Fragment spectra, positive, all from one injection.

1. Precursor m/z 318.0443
above 33% of base peak: 84.0810 [C5H10N+], 130.0862 [C6H12NO2+ (*CCCCC(N)C(=O)O)], 147.1127 [C6H15N2O2+ (*NCCCCC(N)C(=O)O)], 318.0447 [precursor]
8-33%: 171.9390, 173.0920 [C7H13N2O3+ (*C(=O)NCCCCC(N)C(=O)O)], 173.9370, 255.0129 [C10H12BrN2O+ (loss of CH5NO2)], 257.0105, 272.0392 [C10H15BrN3O+ (loss of CH2O2)]
below 8%: 85.0843, 127.0869 [C6H11N2O+], 274.0377
Interpretation: [M+H]+ of C11H16BrN3O3, probably 4-Bromopyrrole-2-carboxy-N(E)-lysine, NC(CCCCNC(=O)c1cc(Br)c[nH]1)C(=O)O. Likely class: Carboxylic acids and derivatives. RT 2.0 min.
Candidates for C11H16BrN3O3 [M+H]+, with the chance of each: 4-Bromopyrrole-2-carboxy-N(E)-lysine, NC(CCCCNC(=O)c1cc(Br)c[nH]1)C(=O)O: 72% | none of these: 28%

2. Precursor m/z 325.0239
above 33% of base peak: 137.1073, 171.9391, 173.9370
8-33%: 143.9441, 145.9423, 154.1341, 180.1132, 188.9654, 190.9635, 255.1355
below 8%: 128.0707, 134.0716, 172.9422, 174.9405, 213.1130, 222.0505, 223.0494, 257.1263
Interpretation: No confident match or formula. RT 5.1 min.

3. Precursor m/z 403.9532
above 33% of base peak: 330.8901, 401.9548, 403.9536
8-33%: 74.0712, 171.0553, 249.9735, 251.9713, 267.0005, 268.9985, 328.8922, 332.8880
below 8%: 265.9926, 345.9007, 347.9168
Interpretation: Likely inorganic or metal-containing ion. RT 4.5 min.

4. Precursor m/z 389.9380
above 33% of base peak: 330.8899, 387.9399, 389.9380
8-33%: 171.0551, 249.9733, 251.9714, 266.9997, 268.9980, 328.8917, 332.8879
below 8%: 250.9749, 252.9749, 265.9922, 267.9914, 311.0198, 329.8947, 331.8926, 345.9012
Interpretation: Likely inorganic or metal-containing ion. RT 4.2 min.

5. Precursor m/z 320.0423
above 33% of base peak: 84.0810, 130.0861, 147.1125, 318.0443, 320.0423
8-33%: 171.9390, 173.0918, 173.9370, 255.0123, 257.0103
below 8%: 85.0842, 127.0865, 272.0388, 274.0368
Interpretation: By mass alone: 130.0861 C6H12NO2+, 84.0810 C5H10N+. Possible markers: 84.0810 (lysine or pipecolate immonium). RT 3.2 min.

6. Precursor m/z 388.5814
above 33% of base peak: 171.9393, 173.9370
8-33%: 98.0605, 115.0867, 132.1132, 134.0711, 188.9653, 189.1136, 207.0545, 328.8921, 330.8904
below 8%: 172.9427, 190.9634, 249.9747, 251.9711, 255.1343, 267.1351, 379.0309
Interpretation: By mass alone: 134.0711 C7H8N3+, 132.1132 C5H14N3O+, 115.0867 C5H11N2O+, 98.0605 C5H8NO+. RT 5.2 min.

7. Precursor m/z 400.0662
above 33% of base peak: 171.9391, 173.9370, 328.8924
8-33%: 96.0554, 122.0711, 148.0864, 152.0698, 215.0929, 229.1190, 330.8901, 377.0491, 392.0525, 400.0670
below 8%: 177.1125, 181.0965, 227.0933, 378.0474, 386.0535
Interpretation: By mass alone: 148.0864 C8H10N3+, 122.0711 C6H8N3+, 96.0554 C4H6N3+. RT 5.2 min.

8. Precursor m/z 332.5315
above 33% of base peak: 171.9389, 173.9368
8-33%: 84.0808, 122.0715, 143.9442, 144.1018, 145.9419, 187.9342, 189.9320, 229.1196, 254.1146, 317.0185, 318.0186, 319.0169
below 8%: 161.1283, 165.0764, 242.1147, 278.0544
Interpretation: By mass alone: 84.0808 C5H10N+. Possible markers: 84.0808 (lysine or pipecolate immonium). RT 5.0 min.

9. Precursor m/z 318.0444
above 33% of base peak: 84.0810 [C5H10N+], 130.0862 [C6H12NO2+ (*CCCCC(N)C(=O)O)], 147.1125 [C6H15N2O2+ (*NCCCCC(N)C(=O)O)], 318.0445 [precursor]
8-33%: 171.9390, 173.0918 [C7H13N2O3+ (*C(=O)NCCCCC(N)C(=O)O)], 173.9369, 255.0124 [C10H12BrN2O+ (loss of CH5NO2)], 257.0105
below 8%: 85.0842, 127.0866 [C6H11N2O+], 272.0392 [C10H15BrN3O+ (loss of CH2O2)], 274.0369
Interpretation: [M+H]+ of C11H16BrN3O3, probably 4-Bromopyrrole-2-carboxy-N(E)-lysine, NC(CCCCNC(=O)c1cc(Br)c[nH]1)C(=O)O. Likely class: Carboxylic acids and derivatives. RT 3.2 min.
Candidates for C11H16BrN3O3 [M+H]+, with the chance of each: 4-Bromopyrrole-2-carboxy-N(E)-lysine, NC(CCCCNC(=O)c1cc(Br)c[nH]1)C(=O)O: 72% | none of these: 28%

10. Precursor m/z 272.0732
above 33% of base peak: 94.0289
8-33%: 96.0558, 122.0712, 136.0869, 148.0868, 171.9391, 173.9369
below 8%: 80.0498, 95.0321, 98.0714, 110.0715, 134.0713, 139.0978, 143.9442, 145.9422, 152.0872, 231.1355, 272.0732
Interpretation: By mass alone: 94.0289 C5H4NO+, 80.0498 C5H6N+. RT 5.0 min.

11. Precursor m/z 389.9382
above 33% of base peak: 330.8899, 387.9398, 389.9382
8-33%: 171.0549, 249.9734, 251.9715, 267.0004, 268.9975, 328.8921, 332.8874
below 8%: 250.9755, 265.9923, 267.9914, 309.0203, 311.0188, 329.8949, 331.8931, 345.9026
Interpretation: Likely inorganic or metal-containing ion. RT 2.6 min.

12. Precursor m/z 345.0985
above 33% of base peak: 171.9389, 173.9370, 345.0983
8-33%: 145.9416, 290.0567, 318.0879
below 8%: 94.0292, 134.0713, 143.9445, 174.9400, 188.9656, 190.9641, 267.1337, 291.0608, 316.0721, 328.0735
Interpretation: Neutral losses: HCN to 318.0879. By mass alone: 94.0292 C5H4NO+. RT 5.2 min.

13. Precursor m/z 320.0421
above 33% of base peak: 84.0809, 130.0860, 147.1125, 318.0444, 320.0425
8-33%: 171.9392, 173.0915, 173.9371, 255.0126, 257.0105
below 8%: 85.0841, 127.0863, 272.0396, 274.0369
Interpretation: By mass alone: 130.0860 C6H12NO2+, 84.0809 C5H10N+. Possible markers: 84.0809 (lysine or pipecolate immonium). RT 2.1 min.

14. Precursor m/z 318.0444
above 33% of base peak: 84.0810 [C5H10N+], 130.0861 [C6H12NO2+ (*CCCCC(N)C(=O)O)], 147.1125 [C6H15N2O2+ (*NCCCCC(N)C(=O)O)], 318.0446 [precursor]
8-33%: 70.0653 [C4H8N+], 112.0755 [C6H10NO+], 171.9391, 173.0920 [C7H13N2O3+ (*C(=O)NCCCCC(N)C(=O)O)], 173.9369, 255.0123 [C10H12BrN2O+ (loss of CH5NO2)], 257.0106, 272.0389 [C10H15BrN3O+ (loss of CH2O2)], 274.0370
below 8%: 127.0865 [C6H11N2O+]
Interpretation: [M+H]+ of C11H16BrN3O3, probably 4-Bromopyrrole-2-carboxy-N(E)-lysine, NC(CCCCNC(=O)c1cc(Br)c[nH]1)C(=O)O. Likely class: Carboxylic acids and derivatives. RT 2.6 min.
Candidates for C11H16BrN3O3 [M+H]+, with the chance of each: 4-Bromopyrrole-2-carboxy-N(E)-lysine, NC(CCCCNC(=O)c1cc(Br)c[nH]1)C(=O)O: 72% | none of these: 28%

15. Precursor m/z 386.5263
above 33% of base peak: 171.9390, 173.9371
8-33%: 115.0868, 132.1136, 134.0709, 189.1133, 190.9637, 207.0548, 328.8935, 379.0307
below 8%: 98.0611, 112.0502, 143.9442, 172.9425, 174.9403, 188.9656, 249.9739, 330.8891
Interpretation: By mass alone: 134.0709 C7H8N3+, 115.0868 C5H11N2O+, 112.0502 C4H6N3O+. RT 5.2 min.

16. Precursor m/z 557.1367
above 33% of base peak: 557.1364 [precursor]
8-33%: 96.0555 [C4H6N3+], 148.0866 [C8H10N3+], 160.0871 [C9H10N3+], 164.0818 [C8H10N3O+], 177.1133, 247.1295 [C11H15N6O+], 259.1299 [C12H15N6O+], 276.1562 [C12H18N7O+], 293.1836 [C12H21N8O+], 319.1625 [C13H19N8O2+], 386.2047 [C17H24N9O2+]
below 8%: 98.0715 [C4H8N3+], 122.0708 [C6H8N3+], 189.1134 [C10H13N4+], 200.0818 [C11H10N3O+], 217.1084 [C11H13N4O+], 302.1348 [C13H16N7O2+]
Interpretation: Likely formula C22H25BrN10O3 ([M+H]+, ion C22H26BrN10O3+). Likely class: Carboxylic acids and derivatives. RT 5.0 min.
Candidates for C22H25BrN10O3 [M+H]+, with the chance of each: N=C1NC(=O)C(C2C(CNC(=O)c3cc(Br)c[nH]3)C(CNC(=O)c3ccc[nH]3)C2c2c[nH]c(=N)[nH]2)N1: 25% | N=C1NC(=O)C(C2C(CNC(=O)c3ccc[nH]3)C(CNC(=O)c3cc(Br)c[nH]3)C2c2c[nH]c(=N)[nH]2)N1 (in silico): 5% | none of these: 70%

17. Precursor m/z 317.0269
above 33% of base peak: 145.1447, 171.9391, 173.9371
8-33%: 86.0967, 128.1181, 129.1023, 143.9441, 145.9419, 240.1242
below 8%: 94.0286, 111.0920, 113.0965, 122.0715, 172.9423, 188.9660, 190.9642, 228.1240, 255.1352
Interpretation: By mass alone: 113.0965 C7H13O+, 111.0920 C6H11N2+, 94.0286 C5H4NO+, 86.0967 C5H12N+. Possible markers: 86.0967 (leucine or isoleucine immonium). RT 5.1 min.

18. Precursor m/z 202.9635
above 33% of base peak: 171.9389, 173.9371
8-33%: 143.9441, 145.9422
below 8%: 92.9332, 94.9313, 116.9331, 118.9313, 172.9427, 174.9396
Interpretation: Likely inorganic or metal-containing ion. RT 5.2 min.

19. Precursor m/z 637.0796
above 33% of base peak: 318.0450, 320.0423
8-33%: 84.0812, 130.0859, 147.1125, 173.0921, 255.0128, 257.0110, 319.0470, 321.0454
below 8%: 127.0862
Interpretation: By mass alone: 173.0921 C7H13N2O3+, 147.1125 C6H15N2O2+, 130.0859 C6H12NO2+, 84.0812 C5H10N+. Possible markers: 84.0812 (lysine or pipecolate immonium). RT 3.1 min.

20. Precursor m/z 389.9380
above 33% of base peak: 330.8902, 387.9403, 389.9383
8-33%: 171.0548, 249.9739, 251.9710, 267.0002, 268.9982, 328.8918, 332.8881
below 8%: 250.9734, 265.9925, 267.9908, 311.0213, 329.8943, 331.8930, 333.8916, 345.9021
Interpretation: Likely inorganic or metal-containing ion. RT 3.2 min.

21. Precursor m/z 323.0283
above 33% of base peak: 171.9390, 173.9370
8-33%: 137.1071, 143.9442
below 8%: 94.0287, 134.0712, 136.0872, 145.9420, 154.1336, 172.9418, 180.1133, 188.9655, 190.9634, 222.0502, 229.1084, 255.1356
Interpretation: Not annotated. RT 5.1 min.

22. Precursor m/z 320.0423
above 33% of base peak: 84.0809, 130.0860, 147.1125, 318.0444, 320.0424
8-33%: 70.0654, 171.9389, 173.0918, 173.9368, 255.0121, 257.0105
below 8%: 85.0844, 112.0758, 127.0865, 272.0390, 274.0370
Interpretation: By mass alone: 130.0860 C6H12NO2+, 112.0758 C6H10NO+, 84.0809 C5H10N+, 70.0654 C4H8N+. Possible markers: 84.0809 (lysine or pipecolate immonium). RT 2.6 min.

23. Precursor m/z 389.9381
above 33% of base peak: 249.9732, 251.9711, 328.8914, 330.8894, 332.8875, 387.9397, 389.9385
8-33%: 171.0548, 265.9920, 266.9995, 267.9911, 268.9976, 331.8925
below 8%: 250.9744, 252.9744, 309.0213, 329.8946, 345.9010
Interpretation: Likely inorganic or metal-containing ion. RT 4.6 min.

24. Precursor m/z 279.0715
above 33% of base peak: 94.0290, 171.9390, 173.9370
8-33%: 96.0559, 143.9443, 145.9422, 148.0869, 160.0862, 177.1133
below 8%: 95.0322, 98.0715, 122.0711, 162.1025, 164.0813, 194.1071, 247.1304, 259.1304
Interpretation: By mass alone: 148.0869 C8H10N3+, 94.0290 C5H4NO+. RT 5.0 min.

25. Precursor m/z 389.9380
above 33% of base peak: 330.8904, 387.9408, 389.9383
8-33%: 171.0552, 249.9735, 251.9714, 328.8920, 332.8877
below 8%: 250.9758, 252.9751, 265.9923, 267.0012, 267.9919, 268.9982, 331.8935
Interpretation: Likely inorganic or metal-containing ion. RT 2.0 min.

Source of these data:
Species: Agelas (sponge)
Preparation in this study: Freeze-dried sponge tissue extracted in dichloromethane-methanol 1:1, resuspended in methanol; C18 reversed-phase UPLC, Bruker ImpactII Qq-TOF, positive ESI, data-dependent MS/MS.
Study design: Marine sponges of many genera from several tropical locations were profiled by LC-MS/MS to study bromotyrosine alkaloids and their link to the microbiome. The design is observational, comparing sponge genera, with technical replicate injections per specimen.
Sample: setting: Solomon Islands; material: frozen sponge tissue; extract: dichloromethane-methanol (1:1); method: C18 reversed phase, positive ESI, Bruker ImpactII Qq-TOF
Project: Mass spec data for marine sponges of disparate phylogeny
Tags: Marine sponge, Natural products
Repository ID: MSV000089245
